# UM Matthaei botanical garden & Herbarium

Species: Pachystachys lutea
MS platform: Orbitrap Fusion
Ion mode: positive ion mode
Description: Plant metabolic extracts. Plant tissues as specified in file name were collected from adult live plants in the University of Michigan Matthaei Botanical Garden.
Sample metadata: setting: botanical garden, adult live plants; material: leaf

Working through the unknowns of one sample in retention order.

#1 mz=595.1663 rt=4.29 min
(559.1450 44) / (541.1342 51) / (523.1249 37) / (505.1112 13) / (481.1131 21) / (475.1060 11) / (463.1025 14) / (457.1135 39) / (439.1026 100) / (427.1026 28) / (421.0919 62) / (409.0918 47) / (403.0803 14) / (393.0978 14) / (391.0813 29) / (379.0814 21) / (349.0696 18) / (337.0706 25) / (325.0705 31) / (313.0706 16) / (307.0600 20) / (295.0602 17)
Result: Composition C27H31O15+; not identified further.
Peaks:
295.0602 C17H11O5+
307.0600 C18H11O5+
313.0706 C17H13O6+
325.0705 C18H13O6+
337.0706 C19H13O6+
427.1026 C22H19O9+
457.1135 C23H21O10+
463.1025 C25H19O9+
481.1131 C25H21O10+
523.1249 C27H23O11+
541.1342 C27H25O12+
559.1450 C27H27O13+

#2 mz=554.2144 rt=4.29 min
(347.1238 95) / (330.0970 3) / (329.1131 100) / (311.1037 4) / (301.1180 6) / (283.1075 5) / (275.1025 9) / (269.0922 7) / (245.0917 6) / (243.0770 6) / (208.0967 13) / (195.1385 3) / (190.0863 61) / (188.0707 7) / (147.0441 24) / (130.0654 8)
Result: Tentative composition C28H32N3O9+.
Peaks:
130.0654 C9H8N+
147.0441 C9H7O2+
188.0707 C11H10NO2+
190.0863 C11H12NO2+
208.0967 C11H14NO3+
243.0770 C13H11N2O3+
245.0917 C13H13N2O3+
269.0922 C15H13N2O3+
275.1025 C14H15N2O4+
283.1075 C16H15N2O3+
301.1180 C16H17N2O4+
329.1131 C17H17N2O5+
347.1238 C17H19N2O6+

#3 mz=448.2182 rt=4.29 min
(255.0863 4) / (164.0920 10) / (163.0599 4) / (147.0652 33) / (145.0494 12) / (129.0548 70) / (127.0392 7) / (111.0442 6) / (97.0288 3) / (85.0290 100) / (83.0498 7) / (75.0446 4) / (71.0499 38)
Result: Tentatively CC1OC(OC2C(O)C(CO)OC(OCCc3ccccc3)C2O)C(O)C(O)C1O or a related isomer (C20H30O10, [M+NH4]+). Likely class: Organooxygen compounds.
Ranked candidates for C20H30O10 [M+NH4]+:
2-Phenylethyl D-rutinoside, CC1OC(OCC2OC(OCCc3ccccc3)C(O)C(O)C2O)C(O)C(O)C1O: 0.30
CC1OC(OC2C(O)C(CO)OC(OCCc3ccccc3)C2O)C(O)C(O)C1O: 0.05
CC1OC(OC2C(OCCc3ccccc3)OC(CO)C(O)C2O)C(O)C(O)C1O: 0.04
none of these: 0.61
Peaks:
71.0499 C4H7O+
75.0446 C3H7O2+
83.0498 C5H7O+
85.0290 C4H5O2+
111.0442 C6H7O2+
127.0392 C6H7O3+
129.0548 C6H9O3+
145.0494 C6H9O4+
147.0652 C6H11O4+
163.0599 C6H11O5+
164.0920 C6H14NO4+

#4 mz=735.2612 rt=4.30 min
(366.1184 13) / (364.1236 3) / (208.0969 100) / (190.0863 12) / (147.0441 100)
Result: Tentative formulas, best first: C34H43N2O16+, score 0.49.

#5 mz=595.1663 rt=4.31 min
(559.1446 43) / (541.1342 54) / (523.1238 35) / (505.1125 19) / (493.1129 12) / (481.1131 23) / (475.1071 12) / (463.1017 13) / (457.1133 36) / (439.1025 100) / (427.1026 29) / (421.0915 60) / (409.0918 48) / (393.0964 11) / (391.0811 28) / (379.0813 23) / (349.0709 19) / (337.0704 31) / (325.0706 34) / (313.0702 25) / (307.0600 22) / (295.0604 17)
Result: Composition C27H31O15+; not identified further.
Peaks:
295.0604 C17H11O5+
307.0600 C18H11O5+
313.0702 C17H13O6+
325.0706 C18H13O6+
337.0704 C19H13O6+
427.1026 C22H19O9+
457.1133 C23H21O10+
463.1017 C25H19O9+
475.1071 C19H23O14+
481.1131 C25H21O10+
493.1129 C26H21O10+
505.1125 C27H21O10+
523.1238 C27H23O11+
541.1342 C27H25O12+
559.1446 C27H27O13+

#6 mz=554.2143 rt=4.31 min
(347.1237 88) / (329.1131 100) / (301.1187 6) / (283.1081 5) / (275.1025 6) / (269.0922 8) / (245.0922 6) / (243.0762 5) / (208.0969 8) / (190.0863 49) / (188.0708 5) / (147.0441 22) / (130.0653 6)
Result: Tentative composition C28H32N3O9+.
Peaks:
130.0653 C9H8N+
147.0441 C9H7O2+
188.0708 C11H10NO2+
190.0863 C11H12NO2+
208.0969 C11H14NO3+
243.0762 C13H11N2O3+
245.0922 C13H13N2O3+
269.0922 C15H13N2O3+
275.1025 C14H15N2O4+
283.1081 C16H15N2O3+
301.1187 C16H17N2O4+
329.1131 C17H17N2O5+
347.1237 C17H19N2O6+

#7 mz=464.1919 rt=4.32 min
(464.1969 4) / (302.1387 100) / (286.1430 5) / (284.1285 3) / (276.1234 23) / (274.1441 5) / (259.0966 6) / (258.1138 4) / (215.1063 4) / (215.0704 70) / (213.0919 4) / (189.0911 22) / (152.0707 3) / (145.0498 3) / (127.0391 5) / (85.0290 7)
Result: Tentative composition C23H30NO9+.
Peaks:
85.0290 C4H5O2+
127.0391 C6H7O3+
189.0911 C12H13O2+
215.0704 C13H11O3+
258.1138 C15H16NO3+
259.0966 C15H15O4+
274.1441 C16H20NO3+
276.1234 C15H18NO4+
286.1430 C17H20NO3+
302.1387 C17H20NO4+
464.1969 C23H30NO9+ precursor

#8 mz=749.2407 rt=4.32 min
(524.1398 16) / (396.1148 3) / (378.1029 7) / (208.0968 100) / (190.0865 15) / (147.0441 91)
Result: Tentative formulas, best first: C34H41N2O17+, score 0.45.

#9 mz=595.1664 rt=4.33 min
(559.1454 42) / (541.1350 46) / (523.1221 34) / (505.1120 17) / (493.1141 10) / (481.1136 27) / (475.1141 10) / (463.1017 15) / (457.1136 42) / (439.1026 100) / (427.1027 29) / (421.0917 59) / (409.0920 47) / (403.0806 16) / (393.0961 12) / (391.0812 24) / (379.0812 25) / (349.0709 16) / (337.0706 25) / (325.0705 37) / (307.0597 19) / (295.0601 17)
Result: Composition C27H31O15+; not identified further.
Peaks:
295.0601 C17H11O5+
307.0597 C18H11O5+
325.0705 C18H13O6+
337.0706 C19H13O6+
427.1027 C22H19O9+
457.1136 C23H21O10+
463.1017 C25H19O9+
481.1136 C25H21O10+
493.1141 C26H21O10+
505.1120 C27H21O10+
523.1221 C27H23O11+
541.1350 C27H25O12+
559.1454 C27H27O13+

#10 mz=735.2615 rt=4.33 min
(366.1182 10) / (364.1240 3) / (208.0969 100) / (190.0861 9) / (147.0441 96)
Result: Tentative formulas, best first: C34H43N2O16+, score 0.47.

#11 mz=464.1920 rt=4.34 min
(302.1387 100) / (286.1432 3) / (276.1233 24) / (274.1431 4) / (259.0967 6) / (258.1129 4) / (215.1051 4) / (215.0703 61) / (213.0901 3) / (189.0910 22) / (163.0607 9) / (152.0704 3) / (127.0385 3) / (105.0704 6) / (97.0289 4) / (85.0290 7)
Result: Tentative composition C23H30NO9+.
Peaks:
85.0290 C4H5O2+
105.0704 C8H9+
163.0607 C6H11O5+
189.0910 C12H13O2+
215.0703 C13H11O3+
258.1129 C15H16NO3+
259.0967 C15H15O4+
274.1431 C16H20NO3+
276.1233 C15H18NO4+
302.1387 C17H20NO4+

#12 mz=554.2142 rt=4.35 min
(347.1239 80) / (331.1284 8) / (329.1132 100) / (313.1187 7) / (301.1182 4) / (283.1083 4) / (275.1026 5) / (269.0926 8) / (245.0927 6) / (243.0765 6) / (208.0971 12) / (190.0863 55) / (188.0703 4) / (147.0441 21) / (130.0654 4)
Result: Tentative composition C28H32N3O9+.
Peaks:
130.0654 C9H8N+
147.0441 C9H7O2+
190.0863 C11H12NO2+
208.0971 C11H14NO3+
243.0765 C13H11N2O3+
245.0927 C13H13N2O3+
269.0926 C15H13N2O3+
275.1026 C14H15N2O4+
283.1083 C16H15N2O3+
301.1182 C16H17N2O4+
313.1187 C17H17N2O4+
329.1132 C17H17N2O5+
331.1284 C17H19N2O5+
347.1239 C17H19N2O6+

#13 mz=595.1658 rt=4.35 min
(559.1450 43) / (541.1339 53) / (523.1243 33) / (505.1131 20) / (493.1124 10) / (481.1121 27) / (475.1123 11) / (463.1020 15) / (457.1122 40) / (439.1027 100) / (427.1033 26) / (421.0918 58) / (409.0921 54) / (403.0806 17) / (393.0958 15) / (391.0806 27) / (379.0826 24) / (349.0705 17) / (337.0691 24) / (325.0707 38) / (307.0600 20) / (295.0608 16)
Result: Composition C27H31O15+; not identified further.

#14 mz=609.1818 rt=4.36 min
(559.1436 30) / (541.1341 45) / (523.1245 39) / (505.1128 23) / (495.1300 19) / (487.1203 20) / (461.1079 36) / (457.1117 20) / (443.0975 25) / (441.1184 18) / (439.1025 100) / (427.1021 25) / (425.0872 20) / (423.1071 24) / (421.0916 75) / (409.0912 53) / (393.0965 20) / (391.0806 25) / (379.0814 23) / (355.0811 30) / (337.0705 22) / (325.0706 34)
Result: C28H33O15+; most likely C28H32O15 as [M+H]+. No structure assigned.
Peaks:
325.0706 C18H13O6+
337.0705 C19H13O6+
355.0811 C19H15O7+
427.1021 C22H19O9+
441.1184 C23H21O9+
443.0975 C22H19O10+
457.1117 C23H21O10+
461.1079 C22H21O11+
495.1300 C26H23O10+
505.1128 C27H21O10+
523.1245 C27H23O11+
541.1341 C27H25O12+
559.1436 C27H27O13+

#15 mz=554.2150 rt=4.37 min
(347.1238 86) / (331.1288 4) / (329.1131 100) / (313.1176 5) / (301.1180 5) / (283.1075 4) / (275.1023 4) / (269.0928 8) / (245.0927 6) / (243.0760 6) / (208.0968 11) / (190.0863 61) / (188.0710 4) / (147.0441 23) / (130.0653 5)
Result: Tentative composition C28H32N3O9+.
Peaks:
130.0653 C9H8N+
147.0441 C9H7O2+
190.0863 C11H12NO2+
208.0968 C11H14NO3+
243.0760 C13H11N2O3+
245.0927 C13H13N2O3+
269.0928 C15H13N2O3+
275.1023 C14H15N2O4+
283.1075 C16H15N2O3+
301.1180 C16H17N2O4+
313.1176 C17H17N2O4+
329.1131 C17H17N2O5+
331.1288 C17H19N2O5+
347.1238 C17H19N2O6+
